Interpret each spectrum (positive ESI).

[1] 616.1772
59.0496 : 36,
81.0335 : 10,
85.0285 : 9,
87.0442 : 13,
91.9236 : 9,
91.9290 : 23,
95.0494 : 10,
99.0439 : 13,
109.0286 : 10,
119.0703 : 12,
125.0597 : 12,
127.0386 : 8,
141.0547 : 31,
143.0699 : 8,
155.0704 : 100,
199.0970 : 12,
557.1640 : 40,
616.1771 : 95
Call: By mass alone: 155.0704 C8H11O3+, 143.0699 C7H11O3+, 141.0547 C7H9O3+, 125.0597 C7H9O2+, 119.0703 C5H11O3+, 109.0286 C6H5O2+, 99.0439 C5H7O2+, 95.0494 C6H7O+, 87.0442 C4H7O2+, 85.0285 C4H5O2+, 81.0335 C5H5O+, 59.0496 C3H7O+. Candidate ion formulas, none certain: C28H30N3O13+ 0.26. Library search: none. Observed at 318 s.

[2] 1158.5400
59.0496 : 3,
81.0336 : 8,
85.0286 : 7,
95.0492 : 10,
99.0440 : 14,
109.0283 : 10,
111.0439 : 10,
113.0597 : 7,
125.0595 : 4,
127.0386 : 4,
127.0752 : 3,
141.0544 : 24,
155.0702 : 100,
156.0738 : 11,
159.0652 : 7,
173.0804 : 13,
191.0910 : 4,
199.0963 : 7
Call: Best ion formula, uncertain: C48H88NO30+. Observed at 318 s.
Ranked candidates for C48H84O30 [M+NH4]+: COCC1OC2OC3C(COC)OC(OC4C(COC)OC(OC5C(COC)OC(OC6C(COC)OC(OC7C(COC)OC(OC1C(O)C2OC)C(OC)C7O)C(OC)C6O)C(OC)C5O)C(OC)C4O)C(OC)C3O (0.30) | COC1C2OC(CO)C(OC3OC(CO)C(OC4OC(CO)C(OC5OC(CO)C(OC6OC(CO)C(OC7OC(CO)C(O2)C(OC)C7OC)C(OC)C6OC)C(OC)C5OC)C(OC)C4OC)C(OC)C3OC)C1OC (0.08) | none of these (0.62)
Annotated peaks: 81.0336 = C5H5O+ | 85.0286 = C4H5O2+ | 95.0492 = C6H7O+ | 99.0440 = C5H7O2+ | 109.0283 = C6H5O2+ | 111.0439 = C6H7O2+ | 113.0597 = C6H9O2+ | 125.0595 = C7H9O2+ | 141.0544 = C7H9O3+ | 155.0702 = C8H11O3+ | 159.0652 = C7H11O4+ | 173.0804 = C8H13O4+ | 199.0963 = C10H15O4+

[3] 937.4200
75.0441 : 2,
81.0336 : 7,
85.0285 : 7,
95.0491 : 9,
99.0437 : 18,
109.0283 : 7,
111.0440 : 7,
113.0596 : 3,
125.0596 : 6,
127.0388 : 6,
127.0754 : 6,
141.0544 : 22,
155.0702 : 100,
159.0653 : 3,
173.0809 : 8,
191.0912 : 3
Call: By mass alone: 173.0809 C8H13O4+, 155.0702 C8H11O3+, 141.0544 C7H9O3+, 127.0754 C7H11O2+, 127.0388 C6H7O3+, 125.0596 C7H9O2+, 111.0440 C6H7O2+, 109.0283 C6H5O2+, 99.0437 C5H7O2+, 95.0491 C6H7O+, 85.0285 C4H5O2+, 81.0336 C5H5O+. Formula: undetermined. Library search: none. Observed at 319 s.

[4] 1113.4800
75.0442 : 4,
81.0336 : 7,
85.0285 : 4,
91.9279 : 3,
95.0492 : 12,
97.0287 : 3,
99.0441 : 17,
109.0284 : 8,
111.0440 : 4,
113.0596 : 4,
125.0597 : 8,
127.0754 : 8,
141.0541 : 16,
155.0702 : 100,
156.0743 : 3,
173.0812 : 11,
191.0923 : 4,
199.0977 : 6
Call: Best ion formula, uncertain: C46H81O30+. Another ion of the same compound would help confirm this. Observed at 320 s.
Annotated peaks: 81.0336 = C5H5O+ | 95.0492 = C6H7O+ | 99.0441 = C5H7O2+ | 109.0284 = C6H5O2+ | 125.0597 = C7H9O2+ | 127.0754 = C7H11O2+ | 141.0541 = C7H9O3+ | 155.0702 = C8H11O3+ | 173.0812 = C8H13O4+ | 191.0923 = C8H15O5+

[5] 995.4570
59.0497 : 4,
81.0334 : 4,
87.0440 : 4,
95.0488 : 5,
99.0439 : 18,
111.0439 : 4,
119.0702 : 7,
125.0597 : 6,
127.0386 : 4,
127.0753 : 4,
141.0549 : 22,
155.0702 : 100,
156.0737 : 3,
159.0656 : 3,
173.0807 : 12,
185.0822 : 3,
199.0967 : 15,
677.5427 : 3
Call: By mass alone: 155.0702 C8H11O3+, 141.0549 C7H9O3+, 125.0597 C7H9O2+, 119.0702 C5H11O3+, 99.0439 C5H7O2+, 95.0488 C6H7O+. Formula: undetermined. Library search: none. Observed at 320 s.

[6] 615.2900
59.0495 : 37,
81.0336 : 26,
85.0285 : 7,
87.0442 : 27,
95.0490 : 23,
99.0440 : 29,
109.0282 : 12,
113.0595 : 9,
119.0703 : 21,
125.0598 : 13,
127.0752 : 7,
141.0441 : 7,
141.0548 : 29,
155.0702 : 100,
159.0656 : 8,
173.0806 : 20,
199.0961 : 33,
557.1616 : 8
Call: By mass alone: 155.0702 C8H11O3+, 141.0548 C7H9O3+, 141.0441 C9H5N2+, 127.0752 C7H11O2+, 125.0598 C7H9O2+, 119.0703 C5H11O3+, 113.0595 C6H9O2+, 109.0282 C6H5O2+, 99.0440 C5H7O2+, 95.0490 C6H7O+, 87.0442 C4H7O2+, 85.0285 C4H5O2+, 81.0336 C5H5O+, 59.0495 C3H7O+. Candidate ion formulas, none certain: C32H43N2O10+ 0.15. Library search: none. Observed at 322 s.

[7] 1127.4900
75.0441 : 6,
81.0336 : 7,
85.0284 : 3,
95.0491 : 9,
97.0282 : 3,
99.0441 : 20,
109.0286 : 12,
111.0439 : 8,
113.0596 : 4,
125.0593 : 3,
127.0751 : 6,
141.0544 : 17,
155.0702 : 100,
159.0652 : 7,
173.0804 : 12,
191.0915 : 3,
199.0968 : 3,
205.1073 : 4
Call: [M+H]+ of C54H78O25; a weak lead is Demethyl chromomycin A4, COC(C(=O)C(O)C(C)O)C1Cc2cc3cc(OC4CC(OC5CC(O)C(OC)C(C)O5)C(OC(C)=O)C(C)O4)c(C)c(O)c3c(O)c2C(=O)C1OC1CC(OC2CC(OC3CC(C)(O)C(O)C(C)O3)C(O)C(C)O2)C(O)CO1 or something close to it. Observed at 323 s.
Annotated peaks: 75.0441 = C3H7O2+ | 81.0336 = C5H5O+ | 95.0491 = C6H7O+ | 99.0441 = C5H7O2+ | 109.0286 = C6H5O2+ | 111.0439 = C6H7O2+ | 127.0751 = C7H11O2+ | 141.0544 = C7H9O3+ | 155.0702 = C8H11O3+ | 159.0652 = C7H11O4+ | 173.0804 = C8H13O4+

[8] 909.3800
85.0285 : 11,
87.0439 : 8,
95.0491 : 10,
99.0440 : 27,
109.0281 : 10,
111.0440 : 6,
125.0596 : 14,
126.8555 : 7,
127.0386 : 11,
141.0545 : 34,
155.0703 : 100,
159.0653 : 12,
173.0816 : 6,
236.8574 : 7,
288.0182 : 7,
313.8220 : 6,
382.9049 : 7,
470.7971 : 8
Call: By mass alone: 159.0653 C7H11O4+, 155.0703 C8H11O3+, 141.0545 C7H9O3+, 125.0596 C7H9O2+, 111.0440 C6H7O2+, 109.0281 C6H5O2+, 99.0440 C5H7O2+, 95.0491 C6H7O+, 87.0439 C4H7O2+, 85.0285 C4H5O2+. Formula: undetermined. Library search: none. Observed at 324 s.

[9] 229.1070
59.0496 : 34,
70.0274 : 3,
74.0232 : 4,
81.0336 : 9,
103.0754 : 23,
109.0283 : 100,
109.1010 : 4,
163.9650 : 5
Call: [M+H]+ of C11H16O5, probably 5-[2-(2-methoxyethoxy)ethoxymethyl]furan-2-carbaldehyde, COCCOCCOCc1ccc(C=O)o1. Observed at 326 s.
Ranked candidates for C11H16O5 [M+H]+: 5-[2-(2-methoxyethoxy)ethoxymethyl]furan-2-carbaldehyde, COCCOCCOCc1ccc(C=O)o1 (0.76) | none of these (0.24)
Annotated peaks: 59.0496 = C3H7O+ | 81.0336 = C5H5O+ | 103.0754 = C5H11O2+ | 109.0283 = C6H5O2+ (piece *Cc1ccc(C=O)o1)

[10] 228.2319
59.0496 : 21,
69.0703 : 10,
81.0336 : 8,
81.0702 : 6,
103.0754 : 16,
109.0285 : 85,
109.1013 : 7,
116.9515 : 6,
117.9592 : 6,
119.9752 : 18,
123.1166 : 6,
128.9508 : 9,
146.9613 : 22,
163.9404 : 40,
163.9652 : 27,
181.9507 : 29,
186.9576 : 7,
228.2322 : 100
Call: Reads as inorganic or metal-containing ion. Observed at 326 s.

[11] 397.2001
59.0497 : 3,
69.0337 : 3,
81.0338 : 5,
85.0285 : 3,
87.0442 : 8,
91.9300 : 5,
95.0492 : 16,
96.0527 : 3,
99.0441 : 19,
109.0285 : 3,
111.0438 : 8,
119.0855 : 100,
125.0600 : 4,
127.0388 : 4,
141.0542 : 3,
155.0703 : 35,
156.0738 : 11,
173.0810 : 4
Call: Candidate ion formulas, none certain: C24H29O5+ 0.78. Under C24H29O5+: main product ions: 173.0810 C8H13O4+, 155.0703 C8H11O3+, 119.0855 C9H11+, 111.0438 C6H7O2+, 99.0441 C5H7O2+, 95.0492 C6H7O+, 87.0442 C4H7O2+, 81.0338 C5H5O+. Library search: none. Observed at 328 s.

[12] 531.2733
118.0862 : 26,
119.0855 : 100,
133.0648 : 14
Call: By mass alone: 119.0855 C9H11+, 118.0862 C5H12NO2+. Candidate ion formulas, none certain: C25H43N2O8S+ 0.24. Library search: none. Observed at 330 s.

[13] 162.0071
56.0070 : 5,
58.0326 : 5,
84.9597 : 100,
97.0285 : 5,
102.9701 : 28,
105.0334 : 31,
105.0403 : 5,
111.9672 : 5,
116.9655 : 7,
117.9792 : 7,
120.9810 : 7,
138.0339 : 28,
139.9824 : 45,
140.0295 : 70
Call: Reads as inorganic or metal-containing ion. A better scan would help confirm this. Observed at 334 s.

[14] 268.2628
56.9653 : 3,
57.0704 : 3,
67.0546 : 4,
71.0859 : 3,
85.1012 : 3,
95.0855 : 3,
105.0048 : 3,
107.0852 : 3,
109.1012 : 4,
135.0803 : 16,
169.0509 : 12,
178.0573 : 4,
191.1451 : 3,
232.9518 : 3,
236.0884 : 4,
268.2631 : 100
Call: Best ion formula, uncertain: C17H34NO+. Observed at 335 s.

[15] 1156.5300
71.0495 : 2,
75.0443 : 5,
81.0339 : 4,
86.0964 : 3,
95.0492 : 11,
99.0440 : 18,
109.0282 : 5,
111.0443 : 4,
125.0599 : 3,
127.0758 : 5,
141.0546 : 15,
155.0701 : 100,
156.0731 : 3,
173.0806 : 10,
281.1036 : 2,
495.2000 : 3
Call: By mass alone: 155.0701 C8H11O3+, 141.0546 C7H9O3+, 109.0282 C6H5O2+, 99.0440 C5H7O2+, 95.0492 C6H7O+, 75.0443 C3H7O2+. Formula: undetermined. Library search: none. Observed at 343 s.

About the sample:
Sample origin: Homo sapiens
Mass spectrometer: Q Exactive
Preparation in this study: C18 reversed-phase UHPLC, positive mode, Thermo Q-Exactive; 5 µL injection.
Method: C18 reversed-phase, positive mode, Q Exactive
Time: 16:00
Title: SEED - - part 1 Jan 2018
